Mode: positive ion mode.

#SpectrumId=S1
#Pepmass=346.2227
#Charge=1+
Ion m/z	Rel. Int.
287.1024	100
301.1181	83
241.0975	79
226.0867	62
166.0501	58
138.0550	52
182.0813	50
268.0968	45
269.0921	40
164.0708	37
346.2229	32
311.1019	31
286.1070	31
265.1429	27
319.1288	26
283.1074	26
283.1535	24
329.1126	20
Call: Probably not a sample metabolite as such: calcium adduct ion, CaC17H38O2S+. Elutes at 1.8 min.

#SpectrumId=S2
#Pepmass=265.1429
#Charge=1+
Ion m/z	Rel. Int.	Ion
265.1430	100	C15H21O4+ (precursor)
193.0860	40	C11H13O3+ (loss of C4H8O)
243.0541	40
111.0442	31	C6H7O2+
175.0756	25	C11H11O2+ (loss of C4H10O2)
147.0805	17	C10H11O+
159.1171	15	C12H15+
159.0807	15	C11H11O+
199.0640	14
187.1120	14	C13H15O+ (loss of C2H6O3)
105.0700	14	C8H9+
95.0493	13	C6H7O+
247.1320	12	C15H19O3+ (loss of H2O)
145.1013	12	C11H13+
261.0648	11
119.0858	11	C9H11+
189.0912	11	C12H13O2+ (loss of C3H8O2)
217.0752	10
Call: The ion is C15H21O4+. A better scan would help confirm this. Elutes at 1.9 min.

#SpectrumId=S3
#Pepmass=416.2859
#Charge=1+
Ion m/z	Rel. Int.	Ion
89.0598	100	C4H9O2+
133.0860	81	C6H13O3+
371.2281	39	C16H35O9+ (loss of C2H7N)
177.1123	25	C8H17O4+
416.2861	9	C18H42NO9+ (precursor)
372.2312	9
134.0893	5
87.0443	5	C4H7O2+
90.0632	4
103.0390	4	C4H7O3+
283.1744	4	C12H27O7+
Call: Ion C18H42NO9+, likely [M+NH4]+ of C18H38O9; structure open. Likely class: Organooxygen compounds. Elutes at 1.8 min.
Candidates for C18H38O9 [M+NH4]+, with the chance of each: 3,6,9,12,15,18,21,24-octaoxahexacosan-1-ol, CCOCCOCCOCCOCCOCCOCCOCCOCCO, p=41% | none of these, p=59%

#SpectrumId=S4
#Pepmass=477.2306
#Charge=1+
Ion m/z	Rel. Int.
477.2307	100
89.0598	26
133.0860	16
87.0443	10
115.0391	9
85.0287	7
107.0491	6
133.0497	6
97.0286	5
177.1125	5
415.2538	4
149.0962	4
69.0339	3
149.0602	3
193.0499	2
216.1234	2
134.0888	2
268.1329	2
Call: By mass alone: 115.0391 C5H7O3+, 89.0598 C4H9O2+, 87.0443 C4H7O2+, 85.0287 C4H5O2+, 69.0339 C4H5O+. Possible markers: 89.0598 (polyethylene glycol unit). No confident formula. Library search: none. Elutes at 1.9 min.

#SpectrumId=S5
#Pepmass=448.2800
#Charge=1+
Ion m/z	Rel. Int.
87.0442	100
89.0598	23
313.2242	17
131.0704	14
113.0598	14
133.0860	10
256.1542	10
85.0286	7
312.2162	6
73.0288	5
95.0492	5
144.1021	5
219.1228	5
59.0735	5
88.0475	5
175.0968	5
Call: By mass alone: 89.0598 C4H9O2+, 87.0442 C4H7O2+, 85.0286 C4H5O2+, 73.0288 C3H5O2+. Possible markers: 89.0598 (polyethylene glycol unit). Candidate ion formulas, none certain: C24H38N3O5+ 0.10. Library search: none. Elutes at 1.8 min.

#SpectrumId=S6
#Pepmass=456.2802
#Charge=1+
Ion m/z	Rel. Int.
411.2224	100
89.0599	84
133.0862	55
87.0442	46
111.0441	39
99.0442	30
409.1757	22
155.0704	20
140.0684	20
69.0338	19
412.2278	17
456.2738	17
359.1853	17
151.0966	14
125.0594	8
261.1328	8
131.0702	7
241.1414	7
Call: Losses from the precursor: C2H7N to 411.2224. By mass alone: 89.0599 C4H9O2+, 87.0442 C4H7O2+. Possible markers: 89.0599 (polyethylene glycol unit). Candidate ion formulas, none certain: C20H42NO10+ 0.32. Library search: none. Elutes at 1.8 min.

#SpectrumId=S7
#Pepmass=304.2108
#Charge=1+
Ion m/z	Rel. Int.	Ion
151.0392	100	C8H7O3+
139.0392	61	C7H7O3+
137.0600	58	C8H9O2+
123.0443	50	C7H7O2+
241.1438	46	C13H21O4+ (loss of C2H9NO)
223.1328	43	C13H19O3+ (loss of C2H11NO2)
99.0442	41	C5H7O2+
85.0285	39	C4H5O2+
304.2109	36	C15H30NO5+ (precursor)
147.0441	31	C9H7O2+
93.0450	30
205.1222	30	C13H17O2+ (loss of C2H13NO3)
269.1372	29
251.1278	28
107.0856	27	C8H11+
81.0702	26	C6H9+
147.1165	26	C11H15+
119.0857	25	C9H11+
Call: Tentative composition C15H30NO5+. Another ion of the same compound would help confirm this. Elutes at 1.9 min.

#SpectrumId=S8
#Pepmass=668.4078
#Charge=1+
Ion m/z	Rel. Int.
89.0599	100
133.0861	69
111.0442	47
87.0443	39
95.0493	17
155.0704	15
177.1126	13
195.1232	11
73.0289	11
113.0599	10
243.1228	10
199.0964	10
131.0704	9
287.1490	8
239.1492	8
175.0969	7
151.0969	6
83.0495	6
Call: By mass alone: 89.0599 C4H9O2+, 87.0443 C4H7O2+, 73.0289 C3H5O2+. Possible markers: 89.0599 (polyethylene glycol unit). No confident formula. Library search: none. Elutes at 1.8 min.

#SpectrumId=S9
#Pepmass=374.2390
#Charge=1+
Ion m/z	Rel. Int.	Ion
87.0442	100	C4H7O2+
131.0704	27	C6H11O3+
89.0598	19	C4H9O2+
219.1230	13
222.1129	11
133.0860	7	C6H13O3+
307.1744	7	C14H27O7+ (loss of CH9NO2)
113.0598	6	C6H9O2+
175.0969	6	C8H15O4+
150.0914	5	C9H12NO+
88.0476	5
204.1024	4	C12H14NO2+
Call: Tentative composition C15H36NO9+. Elutes at 1.8 min.
Candidates for C15H32O9 [M+NH4]+, with the chance of each: COC(O)COCCOCCOCCOCCOCCOCCO, p=41% | none of these, p=59%

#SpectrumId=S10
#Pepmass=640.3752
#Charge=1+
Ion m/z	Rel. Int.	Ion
89.0598	100	C4H9O2+
133.0860	65	C6H13O3+
111.0442	47	C6H7O2+
87.0442	37	C4H7O2+
95.0492	20	C6H7O+
155.0704	16	C8H11O3+
177.1123	13	C8H17O4+
199.0966	11	C10H15O4+
73.0287	11	C3H5O2+
113.0598	10	C6H9O2+
131.0703	9	C6H11O3+
243.1226	9	C12H19O5+
175.0966	8	C8H15O4+
195.1228	8	C8H19O5+
239.1492	7	C10H23O6+
137.0599	6	C8H9O2+
81.0337	6	C5H5O+
287.1483	6	C14H23O6+
Call: Tentative composition C26H58NO16+. Another ion of the same compound would help confirm this. Elutes at 1.8 min.

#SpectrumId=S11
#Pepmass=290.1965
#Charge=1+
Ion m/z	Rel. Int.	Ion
244.1544	100	C12H22NO4+ (loss of C2H6O)
139.0390	62	C7H7O3+
98.0965	55	C6H12N+
144.1020	51	C7H14NO2+
123.0441	38	C7H7O2+
116.1072	17	C6H14NO+
245.1580	16
165.0548	10
147.0441	8	C9H7O2+
183.1017	8
73.0288	8	C3H5O2+
101.0599	8	C5H9O2+
209.1537	8	C13H21O2+ (loss of CH7NO3)
255.1230	7
237.1121	6
207.0653	6
88.0394	6	C3H6NO2+
69.0703	6	C5H9+
Call: Tentative composition C14H28NO5+. A better scan would help confirm this. Elutes at 1.8 min.

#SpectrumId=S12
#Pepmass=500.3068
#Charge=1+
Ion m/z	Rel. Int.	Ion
89.0598	100	C4H9O2+
455.2491	87	C20H39O11+ (loss of C2H7N)
133.0860	70	C6H13O3+
87.0442	50	C4H7O2+
99.0442	45	C5H7O2+
111.0442	31	C6H7O2+
155.0704	30	C8H11O3+
456.2524	18
500.3083	17	C22H46NO11+ (precursor)
305.1595	16
69.0339	15	C4H5O+
181.0495	15	C9H9O4+
151.0966	15	C6H15O4+
195.1234	13	C8H19O5+
177.1123	12	C8H17O4+
83.0495	11	C5H7O+
131.0704	11	C6H11O3+
125.0597	11	C7H9O2+
Call: Tentative composition C22H46NO11+. Elutes at 1.9 min.
Candidates for C22H42O11 [M+NH4]+, with the chance of each: CCOCCOCCOCCOC1COC2C(OCCOCCOCCOCCO)COC12 (in silico), p=12% | none of these, p=88%

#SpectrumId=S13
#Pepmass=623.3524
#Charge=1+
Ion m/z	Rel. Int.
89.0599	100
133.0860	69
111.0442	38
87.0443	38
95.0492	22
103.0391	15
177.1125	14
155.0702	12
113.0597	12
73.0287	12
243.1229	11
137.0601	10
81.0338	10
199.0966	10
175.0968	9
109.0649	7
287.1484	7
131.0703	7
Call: By mass alone: 103.0391 C4H7O3+, 89.0599 C4H9O2+, 87.0443 C4H7O2+, 73.0287 C3H5O2+. Possible markers: 89.0599 (polyethylene glycol unit). Candidate ion formulas, none certain: C35H52NaO8+ 0.09. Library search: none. Elutes at 1.9 min.

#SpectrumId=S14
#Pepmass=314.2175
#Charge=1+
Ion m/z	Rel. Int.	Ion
149.0599	100	C9H9O2+
103.0755	68	C5H11O2+ from *CCOCCOC
89.0599	49	C4H9O2+
59.0497	46	C3H7O+
297.1905	31	C13H29O7+ (loss of NH3)
133.0860	31	C6H13O3+
147.1017	19	C7H15O3+ from *CCOCCOCCOC
105.0336	17	C7H5O+
151.0391	12
177.1123	8
298.1937	5
209.1291	4
Call: Likely hexaethylene glycol monomethyl ether, COCCOCCOCCOCCOCCOCCO (C13H28O7, [M+NH4]+). Likely class: Organooxygen compounds. Elutes at 1.9 min.
Candidates for C13H28O7 [M+NH4]+, with the chance of each: hexaethylene glycol monomethyl ether, COCCOCCOCCOCCOCCOCCO, p=72% | none of these, p=28%

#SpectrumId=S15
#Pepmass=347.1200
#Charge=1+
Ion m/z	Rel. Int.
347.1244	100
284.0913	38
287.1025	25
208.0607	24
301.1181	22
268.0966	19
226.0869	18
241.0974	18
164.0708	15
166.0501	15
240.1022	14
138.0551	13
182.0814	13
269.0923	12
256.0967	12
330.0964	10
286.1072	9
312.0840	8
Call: Losses from the precursor: H2O + NH3 to 312.0840. Candidate ion formulas, none certain: C15H20N2NaO6+ 0.09. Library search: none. Elutes at 1.8 min.

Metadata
Organism or sample type: Homo sapiens
Acquired on: Q Exactive
Sample: extract: ethanol-water (9:1); method: C18 reverse phase, positive ESI, Q Exactive; time: day 5; material: feces
